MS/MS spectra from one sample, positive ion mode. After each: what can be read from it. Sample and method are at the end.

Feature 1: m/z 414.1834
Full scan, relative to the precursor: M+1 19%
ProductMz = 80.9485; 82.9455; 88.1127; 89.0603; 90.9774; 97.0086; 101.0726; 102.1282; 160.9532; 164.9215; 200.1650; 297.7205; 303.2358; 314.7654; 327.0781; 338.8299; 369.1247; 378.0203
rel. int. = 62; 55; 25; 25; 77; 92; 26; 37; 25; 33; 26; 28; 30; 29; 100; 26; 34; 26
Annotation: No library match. No confident formula. Low-mass fragments fit 102.1282 C6H16N+, 89.0603 C4H9O2+, 88.1127 C5H14N+. Elutes at 3.7 min. Energy setting: 27.5.

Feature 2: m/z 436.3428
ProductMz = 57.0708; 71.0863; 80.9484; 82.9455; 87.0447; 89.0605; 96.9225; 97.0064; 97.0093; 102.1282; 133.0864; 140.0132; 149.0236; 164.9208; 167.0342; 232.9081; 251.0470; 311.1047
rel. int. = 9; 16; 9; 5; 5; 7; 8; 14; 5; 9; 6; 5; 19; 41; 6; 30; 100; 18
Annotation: C26H46NO4+; most likely C26H42O4 as [M+NH4]+. No structure assigned. Some main peaks are unassigned, so the spectrum may be mixed. The spectrum may be mixed. Elutes at 3.7 min. Energy setting: 27.5.

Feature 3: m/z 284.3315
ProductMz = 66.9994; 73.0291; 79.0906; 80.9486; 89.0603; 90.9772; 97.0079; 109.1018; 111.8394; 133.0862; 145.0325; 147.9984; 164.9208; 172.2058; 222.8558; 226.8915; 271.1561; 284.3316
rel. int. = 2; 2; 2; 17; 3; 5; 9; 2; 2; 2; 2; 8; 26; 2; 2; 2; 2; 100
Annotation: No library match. No confident formula. Low-mass fragments fit 73.0291 C3H5O2+. The spectrum may be mixed. Elutes at 3.7 min. Energy setting: 27.5.

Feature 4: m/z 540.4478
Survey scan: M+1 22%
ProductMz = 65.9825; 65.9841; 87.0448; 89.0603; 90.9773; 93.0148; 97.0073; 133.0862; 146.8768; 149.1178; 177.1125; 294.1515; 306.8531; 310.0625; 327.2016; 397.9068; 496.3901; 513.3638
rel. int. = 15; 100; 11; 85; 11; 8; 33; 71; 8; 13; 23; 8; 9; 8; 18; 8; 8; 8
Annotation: Tentative composition C28H62NO8+. (p = 0.51). Elutes at 3.7 min. Energy setting: 27.5.
Annotated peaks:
87.0448 = C4H7O2+
149.1178 = C7H17O3+
327.2016 = C14H31O8+
Candidates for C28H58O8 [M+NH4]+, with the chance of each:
CCCCCCCCCCCCCCOCCOCCOCCOCCOCCOCCOCCO (0.29)
none of these (0.71)

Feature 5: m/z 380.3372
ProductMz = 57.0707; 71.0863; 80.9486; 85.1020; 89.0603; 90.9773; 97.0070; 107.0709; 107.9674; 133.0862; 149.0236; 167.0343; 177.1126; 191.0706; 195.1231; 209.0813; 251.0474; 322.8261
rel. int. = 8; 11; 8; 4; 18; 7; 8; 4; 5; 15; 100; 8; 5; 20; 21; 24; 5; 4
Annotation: Composition C20H46NO5+; not identified further. The spectrum may be mixed. Elutes at 3.7 min. Energy setting: 27.5.

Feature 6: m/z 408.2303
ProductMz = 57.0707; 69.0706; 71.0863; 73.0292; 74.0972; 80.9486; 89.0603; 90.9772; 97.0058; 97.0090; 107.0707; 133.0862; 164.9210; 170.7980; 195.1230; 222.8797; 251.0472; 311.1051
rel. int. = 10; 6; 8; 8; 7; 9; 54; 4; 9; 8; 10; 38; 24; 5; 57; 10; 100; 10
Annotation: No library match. No confident formula. Low-mass fragments fit 107.0707 C4H11O3+, 89.0603 C4H9O2+, 74.0972 C4H12N+, 73.0292 C3H5O2+, 71.0863 C5H11+, 69.0706 C5H9+, 57.0707 C4H9+. The spectrum may be mixed. Elutes at 3.7 min. Energy setting: 27.5.

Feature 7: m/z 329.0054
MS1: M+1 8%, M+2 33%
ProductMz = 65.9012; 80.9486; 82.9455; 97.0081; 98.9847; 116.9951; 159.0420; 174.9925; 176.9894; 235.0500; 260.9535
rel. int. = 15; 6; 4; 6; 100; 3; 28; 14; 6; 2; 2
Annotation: Tentative composition C9H19Cl3O4P+. What was isolated is the M+2 isotope of that ion. Elutes at 3.7 min. Energy setting: 27.5.

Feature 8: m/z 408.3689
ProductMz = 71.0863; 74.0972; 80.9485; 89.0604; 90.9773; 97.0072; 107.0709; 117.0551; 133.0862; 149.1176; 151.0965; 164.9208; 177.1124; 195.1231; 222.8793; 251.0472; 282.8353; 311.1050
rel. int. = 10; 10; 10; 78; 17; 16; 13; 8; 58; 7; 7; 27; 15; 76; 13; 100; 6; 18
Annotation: Tentative composition C22H50NO5+. (p = 0.64) The spectrum may be mixed. Elutes at 3.7 min. Energy setting: 27.5.
Annotated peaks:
71.0863 = C5H11+
107.0709 = C4H11O3+
117.0551 = C5H9O3+
149.1176 = C7H17O3+
151.0965 = C6H15O4+
195.1231 = C8H19O5+
Candidates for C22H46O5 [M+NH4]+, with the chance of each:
2-[2-[2-(2-tetradecoxyethoxy)ethoxy]ethoxy]ethanol, CCCCCCCCCCCCCCOCCOCCOCCOCCO (0.39)
CCCCCCCCCCCCC(C)OCCOCCOCCOCCO (in silico) (0.03)
none of these (0.58)

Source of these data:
Organism or sample type: Homo sapiens
MS platform: Thermo Q Exactive Orbitrap
Time: day 12
Material: Adipocyte spheroids
Strain: TERT-hWA
Extract: hexane phase
Treatment: adipogenic differentiation cocktail
Method: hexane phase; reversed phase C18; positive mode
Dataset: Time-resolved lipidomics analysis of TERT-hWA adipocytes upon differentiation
